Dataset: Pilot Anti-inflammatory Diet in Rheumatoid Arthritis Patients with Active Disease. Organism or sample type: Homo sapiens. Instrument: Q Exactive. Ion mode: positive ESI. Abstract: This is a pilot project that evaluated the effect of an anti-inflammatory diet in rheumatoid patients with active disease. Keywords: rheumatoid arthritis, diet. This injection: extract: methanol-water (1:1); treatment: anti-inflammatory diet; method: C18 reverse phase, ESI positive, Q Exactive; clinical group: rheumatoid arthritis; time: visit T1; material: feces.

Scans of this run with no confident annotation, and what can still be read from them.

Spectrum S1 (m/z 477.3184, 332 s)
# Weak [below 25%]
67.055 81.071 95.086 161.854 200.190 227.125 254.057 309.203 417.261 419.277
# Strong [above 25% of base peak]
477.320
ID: Best ion formula, uncertain: C26H46NaO6+. Confidence 0.71.
Peak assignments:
477.320 precursor
419.277 C23H40NaO5+ (loss of C3H6O)
417.261 C23H38NaO5+ (loss of C3H8O)
309.203 C16H30NaO4+
227.125 C10H20NaO4+
95.086 C7H11+
81.071 C6H9+
67.055 C5H7+

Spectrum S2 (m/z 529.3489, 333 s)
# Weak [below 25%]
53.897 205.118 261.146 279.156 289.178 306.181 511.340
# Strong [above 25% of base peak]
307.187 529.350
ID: Best ion formula, uncertain: C30H50NaO6+. Confidence 0.82.
Peak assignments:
529.350 precursor
511.340 C30H48NaO5+ (loss of H2O)
307.187 C16H28NaO4+
289.178 C16H26NaO3+
261.146 C14H22NaO3+

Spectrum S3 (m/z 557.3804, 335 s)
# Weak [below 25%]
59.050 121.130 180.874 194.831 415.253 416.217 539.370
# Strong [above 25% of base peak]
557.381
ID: Best ion formula, uncertain: C32H54NaO6+. This ion alone may not settle the call. Confidence 0.63.
Peak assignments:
557.381 precursor
539.370 C32H52NaO5+ (loss of H2O)
416.217 C22H33NaO6+•
59.050 C3H7O+
